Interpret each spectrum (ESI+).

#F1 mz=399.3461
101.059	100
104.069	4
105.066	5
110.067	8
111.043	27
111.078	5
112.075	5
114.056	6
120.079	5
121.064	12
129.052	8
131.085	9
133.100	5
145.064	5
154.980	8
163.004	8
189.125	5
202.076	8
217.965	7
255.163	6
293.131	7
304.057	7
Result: Likely formula C24H46O4 ([M+H]+, ion C24H47O4+). Class: Fatty Acyls. Elutes at 5.7 min.
Structure candidates for C24H46O4 [M+H]+, most likely first: 8% bis(7-methyloctyl) hexanedioate, CC(C)CCCCCCOC(=O)CCCCC(=O)OCCCCCCC(C)C; 5% 6-octadecoxy-6-oxohexanoic acid, CCCCCCCCCCCCCCCCCCOC(=O)CCCCC(=O)O; 87% other
Peak assignments: 101.059: C5H9O2+; 111.043: C6H7O2+; 121.064: C8H9O+; 131.085: C10H11+

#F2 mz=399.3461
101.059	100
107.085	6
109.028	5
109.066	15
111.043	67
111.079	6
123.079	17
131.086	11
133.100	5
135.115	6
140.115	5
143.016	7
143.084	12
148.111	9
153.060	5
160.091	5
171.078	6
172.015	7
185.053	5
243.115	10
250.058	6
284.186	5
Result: Likely formula C24H46O4 ([M+H]+, ion C24H47O4+). Elutes at 5.8 min.
Structure candidates for C24H46O4 [M+H]+, most likely first: 13% bis(7-methyloctyl) hexanedioate, CC(C)CCCCCCOC(=O)CCCCC(=O)OCCCCCCC(C)C; 5% 6-octadecoxy-6-oxohexanoic acid, CCCCCCCCCCCCCCCCCCOC(=O)CCCCC(=O)O; 4% dinonyl hexanedioate, CCCCCCCCCOC(=O)CCCCC(=O)OCCCCCCCCC; 78% other
Peak assignments: 101.059: C5H9O2+; 107.085: C8H11+; 109.028: C6H5O2+; 111.043: C6H7O2+; 111.079: C7H11O+

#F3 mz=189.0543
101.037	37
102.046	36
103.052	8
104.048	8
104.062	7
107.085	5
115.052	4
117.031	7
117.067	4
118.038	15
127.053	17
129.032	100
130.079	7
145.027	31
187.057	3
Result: Tentative composition C11H9O3+. This spectrum alone may not be enough to confirm it. Elutes at 5.8 min.
Peak assignments: 101.037: C8H5+ (loss of C3H4O3); 102.046: C8H6+•; 127.053: C10H7+ (loss of CH2O3); 129.032: C9H5O+ (loss of C2H4O2); 145.027: C9H5O2+ (loss of C2H4O)

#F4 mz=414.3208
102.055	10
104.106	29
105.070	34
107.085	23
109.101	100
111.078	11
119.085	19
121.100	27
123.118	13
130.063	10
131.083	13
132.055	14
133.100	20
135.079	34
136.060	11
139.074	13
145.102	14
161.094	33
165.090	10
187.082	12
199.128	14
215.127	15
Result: Tentative composition C23H44NO5+. Elutes at 5.8 min.
Peak assignments: 102.055: C4H8NO2+; 104.106: C5H14NO+; 105.070: C8H9+; 107.085: C8H11+; 109.101: C8H13+; 119.085: C9H11+; 136.060: C4H10NO4+; 139.074: C8H11O2+; 161.094: C11H13O+; 165.090: C10H13O2+; 215.127: C11H19O4+ (loss of C12H25NO)

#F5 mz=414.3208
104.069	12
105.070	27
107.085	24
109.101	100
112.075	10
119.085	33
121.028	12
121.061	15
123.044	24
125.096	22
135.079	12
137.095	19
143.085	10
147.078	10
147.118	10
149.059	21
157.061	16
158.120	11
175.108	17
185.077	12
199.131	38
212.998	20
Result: Tentative composition C23H44NO5+. Elutes at 5.8 min.
Peak assignments: 105.070: C8H9+; 107.085: C8H11+; 109.101: C8H13+; 119.085: C9H11+; 121.028: C7H5O2+; 123.044: C7H7O2+; 125.096: C8H13O+; 135.079: C9H11O+; 137.095: C9H13O+; 143.085: C11H11+; 149.059: C9H9O2+; 199.131: C11H19O3+

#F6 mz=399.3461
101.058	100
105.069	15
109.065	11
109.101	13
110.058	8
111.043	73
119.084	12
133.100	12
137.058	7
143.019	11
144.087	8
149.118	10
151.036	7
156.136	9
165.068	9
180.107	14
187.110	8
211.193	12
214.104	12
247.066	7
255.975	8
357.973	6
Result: Likely formula C24H46O4 ([M+H]+, ion C24H47O4+). Elutes at 5.9 min.
Structure candidates for C24H46O4 [M+H]+, most likely first: 13% bis(7-methyloctyl) hexanedioate, CC(C)CCCCCCOC(=O)CCCCC(=O)OCCCCCCC(C)C; 4% 6-octadecoxy-6-oxohexanoic acid, CCCCCCCCCCCCCCCCCCOC(=O)CCCCC(=O)O; 4% dinonyl hexanedioate, CCCCCCCCCOC(=O)CCCCC(=O)OCCCCCCCCC; 79% other
Peak assignments: 101.058: C5H9O2+; 105.069: C8H9+; 109.065: C7H9O+; 109.101: C8H13+; 111.043: C6H7O2+; 119.084: C9H11+; 137.058: C8H9O2+

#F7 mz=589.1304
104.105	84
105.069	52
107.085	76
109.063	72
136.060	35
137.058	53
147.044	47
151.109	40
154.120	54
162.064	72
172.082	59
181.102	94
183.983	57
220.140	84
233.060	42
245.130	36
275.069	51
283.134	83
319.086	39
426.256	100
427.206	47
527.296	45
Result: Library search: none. No formula scored well. Small ions: 107.085 C8H11+, 105.069 C8H9+. Elutes at 5.9 min.

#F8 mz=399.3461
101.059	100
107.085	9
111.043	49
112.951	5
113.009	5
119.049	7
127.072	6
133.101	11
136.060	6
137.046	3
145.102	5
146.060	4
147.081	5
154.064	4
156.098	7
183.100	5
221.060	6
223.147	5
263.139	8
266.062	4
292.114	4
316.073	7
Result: Likely formula C24H46O4 ([M+H]+, ion C24H47O4+). Elutes at 5.9 min.
Structure candidates for C24H46O4 [M+H]+, most likely first: 15% bis(7-methyloctyl) hexanedioate, CC(C)CCCCCCOC(=O)CCCCC(=O)OCCCCCCC(C)C; 6% 6-octadecoxy-6-oxohexanoic acid, CCCCCCCCCCCCCCCCCCOC(=O)CCCCC(=O)O; 5% dinonyl hexanedioate, CCCCCCCCCOC(=O)CCCCC(=O)OCCCCCCCCC; 3% 6-(16-methylheptadecoxy)-6-oxohexanoic acid, CC(C)CCCCCCCCCCCCCCCOC(=O)CCCCC(=O)O; 71% other
Peak assignments: 101.059: C5H9O2+; 107.085: C8H11+; 111.043: C6H7O2+; 119.049: C8H7O+; 183.100: C10H15O3+

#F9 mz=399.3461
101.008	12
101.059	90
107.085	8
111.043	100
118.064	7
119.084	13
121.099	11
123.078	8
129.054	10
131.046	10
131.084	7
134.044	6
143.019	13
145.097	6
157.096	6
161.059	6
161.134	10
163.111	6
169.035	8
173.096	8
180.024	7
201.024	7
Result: Likely formula C24H46O4 ([M+H]+, ion C24H47O4+). Elutes at 5.9 min.
Structure candidates for C24H46O4 [M+H]+, most likely first: 13% bis(7-methyloctyl) hexanedioate, CC(C)CCCCCCOC(=O)CCCCC(=O)OCCCCCCC(C)C; 7% dinonyl hexanedioate, CCCCCCCCCOC(=O)CCCCC(=O)OCCCCCCCCC; 6% 6-octadecoxy-6-oxohexanoic acid, CCCCCCCCCCCCCCCCCCOC(=O)CCCCC(=O)O; 74% other
Peak assignments: 101.059: C5H9O2+; 107.085: C8H11+; 111.043: C6H7O2+; 119.084: C9H11+; 129.054: C6H9O3+; 131.084: C10H11+; 163.111: C11H15O+

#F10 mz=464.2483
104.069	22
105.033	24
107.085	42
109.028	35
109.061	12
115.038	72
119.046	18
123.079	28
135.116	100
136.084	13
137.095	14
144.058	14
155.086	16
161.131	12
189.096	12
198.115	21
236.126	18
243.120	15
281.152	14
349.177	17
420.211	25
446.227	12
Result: Likely formula C21H34O10 ([M+NH4]+, ion C21H38NO10+). Elutes at 5.9 min.
Peak assignments: 105.033: C7H5O+; 107.085: C8H11+; 109.028: C6H5O2+; 115.038: C5H7O3+; 123.079: C8H11O+; 135.116: C10H15+; 137.095: C9H13O+; 161.131: C12H17+; 236.126: C13H18NO3+

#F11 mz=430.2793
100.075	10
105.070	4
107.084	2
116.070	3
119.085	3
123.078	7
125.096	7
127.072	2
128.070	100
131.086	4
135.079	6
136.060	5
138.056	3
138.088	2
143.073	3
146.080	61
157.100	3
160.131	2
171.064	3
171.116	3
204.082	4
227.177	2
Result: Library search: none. Tentative formulas, best first: C22H40NO7+, score 0.71. Small ions: 146.080 C6H12NO3+, 128.070 C6H10NO2+, 125.096 C8H13O+, 100.075 C5H10NO+. Elutes at 5.9 min.

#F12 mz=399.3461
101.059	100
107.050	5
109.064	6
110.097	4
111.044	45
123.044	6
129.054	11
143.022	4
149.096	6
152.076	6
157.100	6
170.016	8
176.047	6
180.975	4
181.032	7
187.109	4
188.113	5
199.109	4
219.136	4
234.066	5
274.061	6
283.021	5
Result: Likely formula C24H46O4 ([M+H]+, ion C24H47O4+). Class: Fatty Acyls. Elutes at 5.9 min.
Structure candidates for C24H46O4 [M+H]+, most likely first: 12% bis(7-methyloctyl) hexanedioate, CC(C)CCCCCCOC(=O)CCCCC(=O)OCCCCCCC(C)C; 7% 6-octadecoxy-6-oxohexanoic acid, CCCCCCCCCCCCCCCCCCOC(=O)CCCCC(=O)O; 6% dinonyl hexanedioate, CCCCCCCCCOC(=O)CCCCC(=O)OCCCCCCCCC; 75% other
Peak assignments: 101.059: C5H9O2+; 109.064: C7H9O+; 111.044: C6H7O2+; 123.044: C7H7O2+; 129.054: C6H9O3+; 149.096: C10H13O+; 157.100: C12H13+

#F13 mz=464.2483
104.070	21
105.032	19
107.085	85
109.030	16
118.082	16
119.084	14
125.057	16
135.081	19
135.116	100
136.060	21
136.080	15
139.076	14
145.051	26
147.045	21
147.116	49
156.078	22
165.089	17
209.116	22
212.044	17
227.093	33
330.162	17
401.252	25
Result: Tentative composition C21H38NO10+. Elutes at 5.9 min.
Peak assignments: 107.085: C8H11+; 135.116: C10H15+; 147.116: C11H15+; 165.089: C10H13O2+; 209.116: C12H17O3+; 227.093: C14H13NO2+•

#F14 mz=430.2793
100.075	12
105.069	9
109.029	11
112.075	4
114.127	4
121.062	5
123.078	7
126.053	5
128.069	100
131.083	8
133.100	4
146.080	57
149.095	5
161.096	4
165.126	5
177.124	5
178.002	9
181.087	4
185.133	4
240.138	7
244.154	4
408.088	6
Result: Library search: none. No formula scored well. Small ions: 146.080 C6H12NO3+, 105.069 C8H9+, 100.075 C5H10NO+. Elutes at 5.9 min.

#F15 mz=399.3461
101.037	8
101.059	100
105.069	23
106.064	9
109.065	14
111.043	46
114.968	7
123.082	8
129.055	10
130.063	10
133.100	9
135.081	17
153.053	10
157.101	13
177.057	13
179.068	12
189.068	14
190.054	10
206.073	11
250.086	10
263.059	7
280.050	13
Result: Likely formula C24H46O4 ([M+H]+, ion C24H47O4+). Elutes at 5.9 min.
Structure candidates for C24H46O4 [M+H]+, most likely first: 13% bis(7-methyloctyl) hexanedioate, CC(C)CCCCCCOC(=O)CCCCC(=O)OCCCCCCC(C)C; 8% 6-octadecoxy-6-oxohexanoic acid, CCCCCCCCCCCCCCCCCCOC(=O)CCCCC(=O)O; 6% dinonyl hexanedioate, CCCCCCCCCOC(=O)CCCCC(=O)OCCCCCCCCC; 4% 6-O-decyl 1-O-octyl hexanedioate, CCCCCCCCCCOC(=O)CCCCC(=O)OCCCCCCCC; 69% other
Peak assignments: 101.037: C8H5+; 101.059: C5H9O2+; 105.069: C8H9+; 109.065: C7H9O+; 111.043: C6H7O2+; 157.101: C12H13+

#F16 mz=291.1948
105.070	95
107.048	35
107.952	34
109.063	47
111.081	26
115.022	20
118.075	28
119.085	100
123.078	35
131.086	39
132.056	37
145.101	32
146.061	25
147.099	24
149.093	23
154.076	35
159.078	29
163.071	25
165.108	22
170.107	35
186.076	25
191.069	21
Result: The ion is C18H27O3+. Elutes at 6.0 min.

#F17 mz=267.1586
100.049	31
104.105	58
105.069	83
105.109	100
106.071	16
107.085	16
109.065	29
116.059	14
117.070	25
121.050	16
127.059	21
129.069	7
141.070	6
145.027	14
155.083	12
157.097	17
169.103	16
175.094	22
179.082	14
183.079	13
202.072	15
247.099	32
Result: Likely formula C15H22O4 ([M+H]+, ion C15H23O4+). Much of the strong signal is not assigned to this ion. Elutes at 6.0 min.

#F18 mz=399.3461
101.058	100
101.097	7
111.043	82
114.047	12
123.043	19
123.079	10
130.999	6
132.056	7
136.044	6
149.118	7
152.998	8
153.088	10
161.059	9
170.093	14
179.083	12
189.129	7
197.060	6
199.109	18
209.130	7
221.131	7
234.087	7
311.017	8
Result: Likely formula C24H46O4 ([M+H]+, ion C24H47O4+). Class: Fatty Acyls. Elutes at 6.0 min.
Structure candidates for C24H46O4 [M+H]+, most likely first: 15% bis(7-methyloctyl) hexanedioate, CC(C)CCCCCCOC(=O)CCCCC(=O)OCCCCCCC(C)C; 6% 6-octadecoxy-6-oxohexanoic acid, CCCCCCCCCCCCCCCCCCOC(=O)CCCCC(=O)O; 5% dinonyl hexanedioate, CCCCCCCCCOC(=O)CCCCC(=O)OCCCCCCCCC; 4% 6-(16-methylheptadecoxy)-6-oxohexanoic acid, CC(C)CCCCCCCCCCCCCCCOC(=O)CCCCC(=O)O; 3% 6-O-decyl 1-O-octyl hexanedioate, CCCCCCCCCCOC(=O)CCCCC(=O)OCCCCCCCC; 67% other
Peak assignments: 101.058: C5H9O2+; 111.043: C6H7O2+; 123.043: C7H7O2+

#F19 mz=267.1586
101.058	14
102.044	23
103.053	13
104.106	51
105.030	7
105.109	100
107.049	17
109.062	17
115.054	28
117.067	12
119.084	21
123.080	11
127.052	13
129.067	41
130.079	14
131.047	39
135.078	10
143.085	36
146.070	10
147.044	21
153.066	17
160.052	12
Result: Tentative composition C15H23O4+. Much of the strong signal is not assigned to this ion. Elutes at 6.0 min.

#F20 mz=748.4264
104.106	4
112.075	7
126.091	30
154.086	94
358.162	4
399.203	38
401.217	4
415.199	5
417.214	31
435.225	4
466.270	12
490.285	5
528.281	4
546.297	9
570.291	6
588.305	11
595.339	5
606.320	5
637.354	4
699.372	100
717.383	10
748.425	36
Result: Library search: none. No formula scored well. Small ions: 154.086 C8H12NO2+, 126.091 C7H12NO+, 112.075 C6H10NO+. Elutes at 6.0 min.

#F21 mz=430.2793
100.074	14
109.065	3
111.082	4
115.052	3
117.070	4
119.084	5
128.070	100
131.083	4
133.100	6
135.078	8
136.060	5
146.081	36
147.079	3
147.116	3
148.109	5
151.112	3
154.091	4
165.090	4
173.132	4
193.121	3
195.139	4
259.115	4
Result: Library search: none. Tentative formulas, best first: C22H40NO7+, score 0.59. Small ions: 146.081 C6H12NO3+, 128.070 C6H10NO2+. Elutes at 6.0 min.

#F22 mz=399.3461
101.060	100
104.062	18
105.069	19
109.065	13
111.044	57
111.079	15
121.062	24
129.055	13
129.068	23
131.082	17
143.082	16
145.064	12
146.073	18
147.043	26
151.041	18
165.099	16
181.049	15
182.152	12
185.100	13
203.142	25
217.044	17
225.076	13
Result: Likely formula C24H46O4 ([M+H]+, ion C24H47O4+). Elutes at 6.0 min.

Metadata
Organism or sample type: Oldenlandia diffusa
Mass spectrometer: 6545 Q-TOF LC/MS
Preparation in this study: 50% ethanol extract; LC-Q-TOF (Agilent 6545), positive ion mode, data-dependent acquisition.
Extract: 50% ethanol
Material: herbal medicine (traditional Chinese medicine) extract
Title: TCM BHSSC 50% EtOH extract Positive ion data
